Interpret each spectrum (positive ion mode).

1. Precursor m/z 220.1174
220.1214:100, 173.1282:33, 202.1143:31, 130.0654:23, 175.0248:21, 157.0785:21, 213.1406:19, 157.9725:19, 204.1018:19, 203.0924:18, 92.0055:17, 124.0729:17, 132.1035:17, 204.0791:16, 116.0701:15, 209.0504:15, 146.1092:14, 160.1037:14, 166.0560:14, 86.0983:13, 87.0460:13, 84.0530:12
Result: Small ions: 130.0654 C9H8N+, 116.0701 C5H10NO2+. No formula scored well. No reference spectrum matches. RT 0.7 min.

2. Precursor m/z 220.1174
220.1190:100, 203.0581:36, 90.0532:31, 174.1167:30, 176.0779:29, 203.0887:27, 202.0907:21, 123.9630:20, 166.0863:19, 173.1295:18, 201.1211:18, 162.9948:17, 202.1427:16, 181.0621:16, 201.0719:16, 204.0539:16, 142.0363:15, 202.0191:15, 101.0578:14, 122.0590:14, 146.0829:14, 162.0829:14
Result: Ion formula probably C9H18NO5+. A better scan would help confirm this. Much of the strong signal is not assigned to this ion. RT 0.7 min.

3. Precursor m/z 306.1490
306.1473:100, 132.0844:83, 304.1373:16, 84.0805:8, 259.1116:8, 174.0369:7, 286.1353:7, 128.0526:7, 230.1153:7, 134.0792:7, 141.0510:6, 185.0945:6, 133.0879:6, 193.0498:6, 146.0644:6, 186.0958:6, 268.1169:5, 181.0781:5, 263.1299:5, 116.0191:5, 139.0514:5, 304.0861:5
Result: Small ions: 84.0805 C5H10N+. Ranked ion formulas (unconfirmed): C12H24N3O4S+ (score 0.16, explains 64%). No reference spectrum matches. RT 0.7 min.

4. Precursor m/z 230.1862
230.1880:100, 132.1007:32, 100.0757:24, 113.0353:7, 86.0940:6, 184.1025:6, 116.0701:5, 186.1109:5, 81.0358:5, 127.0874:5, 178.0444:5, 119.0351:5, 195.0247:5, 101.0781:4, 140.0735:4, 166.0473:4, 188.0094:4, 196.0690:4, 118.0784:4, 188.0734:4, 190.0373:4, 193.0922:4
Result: Small ions: 127.0874 C6H11N2O+, 116.0701 C5H10NO2+. Ranked ion formulas (unconfirmed): C11H24N3O2+ (score 0.08, explains 35%). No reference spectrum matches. RT 0.6 min.

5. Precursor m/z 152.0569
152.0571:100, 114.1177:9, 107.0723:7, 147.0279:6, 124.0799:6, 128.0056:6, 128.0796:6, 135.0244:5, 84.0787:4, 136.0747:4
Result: Composition C5H6N5O+; not identified further. A better scan would help confirm this. RT 0.7 min.

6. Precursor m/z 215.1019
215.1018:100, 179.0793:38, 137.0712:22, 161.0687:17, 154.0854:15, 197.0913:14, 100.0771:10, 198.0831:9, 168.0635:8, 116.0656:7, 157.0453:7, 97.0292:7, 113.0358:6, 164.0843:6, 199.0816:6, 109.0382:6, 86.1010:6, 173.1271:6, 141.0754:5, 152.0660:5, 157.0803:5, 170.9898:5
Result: Ion formula probably C9H15N2O4+. A better scan would help confirm this. RT 0.6 min.

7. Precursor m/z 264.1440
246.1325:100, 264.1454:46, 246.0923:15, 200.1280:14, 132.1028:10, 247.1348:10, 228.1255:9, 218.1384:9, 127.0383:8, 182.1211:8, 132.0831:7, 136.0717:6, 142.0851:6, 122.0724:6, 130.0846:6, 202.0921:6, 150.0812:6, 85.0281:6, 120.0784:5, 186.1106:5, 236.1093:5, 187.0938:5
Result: Ion formula probably C11H22NO6+. RT 0.6 min.
Peak formulas, by exact mass: 85.0281: C4H5O2+ | 127.0383: C6H7O3+ | 132.1028: C6H14NO2+ | 142.0851: C7H12NO2+ | 200.1280: C10H18NO3+ loss of CH2O2 + H2O | 218.1384: C10H20NO4+ loss of CH2O2 | 246.1325: C11H20NO5+ loss of H2O | 264.1454: precursor

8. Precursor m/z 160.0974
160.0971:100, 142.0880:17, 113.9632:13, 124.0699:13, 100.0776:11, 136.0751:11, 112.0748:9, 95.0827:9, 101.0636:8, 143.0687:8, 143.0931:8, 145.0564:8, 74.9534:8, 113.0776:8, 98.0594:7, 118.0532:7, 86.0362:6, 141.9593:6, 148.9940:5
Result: Composition C7H14NO3+; not identified further. RT 0.7 min.

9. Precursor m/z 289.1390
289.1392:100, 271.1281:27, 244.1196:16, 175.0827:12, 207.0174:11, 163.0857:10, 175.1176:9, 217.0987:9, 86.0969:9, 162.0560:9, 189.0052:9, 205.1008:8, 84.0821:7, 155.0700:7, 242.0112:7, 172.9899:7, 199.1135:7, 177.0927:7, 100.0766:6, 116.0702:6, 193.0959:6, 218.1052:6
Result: Ion formula probably C12H21N2O6+. A better scan would help confirm this. RT 0.6 min.

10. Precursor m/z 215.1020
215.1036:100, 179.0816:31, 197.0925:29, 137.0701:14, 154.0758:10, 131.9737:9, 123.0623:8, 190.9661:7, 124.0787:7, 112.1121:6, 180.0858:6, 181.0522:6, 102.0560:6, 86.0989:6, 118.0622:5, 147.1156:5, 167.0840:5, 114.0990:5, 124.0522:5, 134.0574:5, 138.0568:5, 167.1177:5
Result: Ion formula probably C9H15N2O4+. A better scan would help confirm this. RT 0.6 min.

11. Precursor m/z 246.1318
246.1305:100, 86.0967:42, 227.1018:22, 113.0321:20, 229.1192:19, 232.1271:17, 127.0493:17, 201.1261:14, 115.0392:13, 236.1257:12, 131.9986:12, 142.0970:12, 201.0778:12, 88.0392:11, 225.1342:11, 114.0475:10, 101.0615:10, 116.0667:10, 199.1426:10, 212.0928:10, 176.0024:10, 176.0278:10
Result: Small ions: 88.0392 C3H6NO2+, 86.0967 C5H12N+. No formula scored well. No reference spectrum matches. RT 0.6 min.

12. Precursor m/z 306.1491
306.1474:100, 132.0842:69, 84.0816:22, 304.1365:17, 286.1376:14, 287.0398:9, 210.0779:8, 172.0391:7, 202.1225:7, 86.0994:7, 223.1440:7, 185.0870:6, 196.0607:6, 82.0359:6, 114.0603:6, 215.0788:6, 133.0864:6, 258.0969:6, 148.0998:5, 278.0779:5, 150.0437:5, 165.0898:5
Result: Small ions: 84.0816 C5H10N+. No formula scored well. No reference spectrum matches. RT 0.7 min.

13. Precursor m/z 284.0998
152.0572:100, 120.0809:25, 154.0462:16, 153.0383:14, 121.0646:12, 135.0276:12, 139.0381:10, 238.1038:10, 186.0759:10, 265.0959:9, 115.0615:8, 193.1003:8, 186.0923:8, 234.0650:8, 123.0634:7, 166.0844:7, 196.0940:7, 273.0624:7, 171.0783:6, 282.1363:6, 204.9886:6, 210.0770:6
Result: Likely Guanosine, Nc1nc2c(ncn2C2OC(CO)C(O)C2O)c(=O)[nH]1 or a close isomer (C10H13N5O5, [M+H]+). RT 0.7 min.
Peak formulas, by exact mass: 120.0809: C8H10N+ | 139.0381: C7H7O3+ | 152.0572: C5H6N5O+ | 186.0759: C8H12NO4+ loss of C2H2N4O
Structure candidates for C10H13N5O5 [M+H]+, most likely first: Guanosine, Nc1nc2c(ncn2C2OC(CO)C(O)C2O)c(=O)[nH]1 (0.20) | Crotonoside, Nc1nc(O)nc2c1ncn2C1OC(CO)C(O)C1O (0.06) | O=c1[nH]c(NC2OCC(O)C(O)C2O)nc2nc[nH]c12 (0.06) | Nc1[nH]c(=O)nc2c1ncn2C1(O)C(O)COC1CO (0.03) | not listed (0.65)

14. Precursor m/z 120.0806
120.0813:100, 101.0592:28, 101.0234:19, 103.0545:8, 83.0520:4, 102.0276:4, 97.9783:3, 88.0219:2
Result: Ion formula probably C8H10N+. A better scan would help confirm this. RT 0.6 min.

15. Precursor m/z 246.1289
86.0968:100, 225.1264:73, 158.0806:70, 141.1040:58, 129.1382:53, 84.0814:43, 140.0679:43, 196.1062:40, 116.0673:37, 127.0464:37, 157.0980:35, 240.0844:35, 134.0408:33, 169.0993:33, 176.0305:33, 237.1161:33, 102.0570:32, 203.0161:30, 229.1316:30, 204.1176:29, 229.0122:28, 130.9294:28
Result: Losses from the precursor: C2H2O to 204.1176. Small ions: 86.0968 C5H12N+, 84.0814 C5H10N+. No formula scored well. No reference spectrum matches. RT 0.7 min.

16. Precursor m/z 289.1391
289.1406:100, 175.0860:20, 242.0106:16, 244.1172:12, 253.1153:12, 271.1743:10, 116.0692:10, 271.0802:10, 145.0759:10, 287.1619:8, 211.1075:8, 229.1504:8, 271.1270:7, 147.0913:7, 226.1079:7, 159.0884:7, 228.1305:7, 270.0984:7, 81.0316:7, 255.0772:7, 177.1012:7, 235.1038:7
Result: Ion formula probably C12H21N2O6+. A better scan would help confirm this. RT 0.6 min.

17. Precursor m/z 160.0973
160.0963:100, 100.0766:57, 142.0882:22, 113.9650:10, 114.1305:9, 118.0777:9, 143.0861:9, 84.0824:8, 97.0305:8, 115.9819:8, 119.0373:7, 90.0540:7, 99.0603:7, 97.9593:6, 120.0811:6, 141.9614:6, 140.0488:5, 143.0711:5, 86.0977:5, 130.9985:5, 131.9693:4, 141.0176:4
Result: C7H14NO3+; most likely C7H13NO3 as [M+H]+. No structure assigned. RT 0.7 min.

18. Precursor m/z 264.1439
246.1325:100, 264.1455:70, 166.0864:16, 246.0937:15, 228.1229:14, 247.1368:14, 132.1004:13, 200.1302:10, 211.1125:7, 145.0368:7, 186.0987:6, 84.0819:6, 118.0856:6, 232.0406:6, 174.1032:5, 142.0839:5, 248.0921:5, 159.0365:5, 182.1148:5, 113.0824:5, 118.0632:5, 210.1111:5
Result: Ion formula probably C11H22NO6+. A better scan would help confirm this. RT 0.6 min.
Peak formulas, by exact mass: 84.0819: C5H10N+ | 118.0856: C5H12NO2+ | 166.0864: C9H12NO2+ loss of C2H10O4 | 210.1111: C11H16NO3+ loss of 3 H2O | 228.1229: C11H18NO4+ loss of 2 H2O | 246.1325: C11H20NO5+ loss of H2O | 264.1455: precursor

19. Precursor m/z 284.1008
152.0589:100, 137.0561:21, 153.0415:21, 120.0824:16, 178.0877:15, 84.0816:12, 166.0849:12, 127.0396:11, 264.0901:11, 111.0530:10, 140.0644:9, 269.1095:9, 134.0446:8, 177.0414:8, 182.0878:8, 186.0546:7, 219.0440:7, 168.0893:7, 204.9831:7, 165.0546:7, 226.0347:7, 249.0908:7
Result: Ion formula probably C10H14N5O5+. A better scan would help confirm this. RT 0.7 min.
Peak formulas, by exact mass: 84.0816: C5H10N+ | 127.0396: C6H7O3+ | 134.0446: C4H8NO4+ | 137.0561: C3H9N2O4+ | 152.0589: C7H8N2O2+• | 153.0415: C5H5N4O2+ | 177.0414: C7H5N4O2+

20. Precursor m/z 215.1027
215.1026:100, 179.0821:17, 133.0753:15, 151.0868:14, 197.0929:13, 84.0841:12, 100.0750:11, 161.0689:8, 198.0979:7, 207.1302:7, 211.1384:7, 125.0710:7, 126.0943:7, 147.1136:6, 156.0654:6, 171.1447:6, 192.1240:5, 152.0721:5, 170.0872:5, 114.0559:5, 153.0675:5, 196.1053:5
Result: Ion formula probably C9H15N2O4+. RT 0.6 min.

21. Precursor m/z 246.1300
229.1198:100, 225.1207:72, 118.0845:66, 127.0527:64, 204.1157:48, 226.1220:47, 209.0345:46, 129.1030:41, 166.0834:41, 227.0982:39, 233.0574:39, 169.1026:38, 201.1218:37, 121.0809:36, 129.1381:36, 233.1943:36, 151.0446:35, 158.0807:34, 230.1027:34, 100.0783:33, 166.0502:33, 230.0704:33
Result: No formula scored well. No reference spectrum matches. RT 0.7 min.

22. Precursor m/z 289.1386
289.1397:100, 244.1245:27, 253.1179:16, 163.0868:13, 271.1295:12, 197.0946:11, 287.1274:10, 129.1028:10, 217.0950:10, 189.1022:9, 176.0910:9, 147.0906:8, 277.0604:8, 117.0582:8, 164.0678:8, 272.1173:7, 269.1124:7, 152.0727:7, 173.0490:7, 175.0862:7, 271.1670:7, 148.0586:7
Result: Losses from the precursor: 2 H2O to 253.1179. Small ions: 129.1028 C6H13N2O+. No formula scored well. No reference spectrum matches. RT 0.6 min.

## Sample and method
Species: Mus musculus
Acquired on: maXis
Run details: material: cecum; treatment: poly I:C, Streptococcus
Data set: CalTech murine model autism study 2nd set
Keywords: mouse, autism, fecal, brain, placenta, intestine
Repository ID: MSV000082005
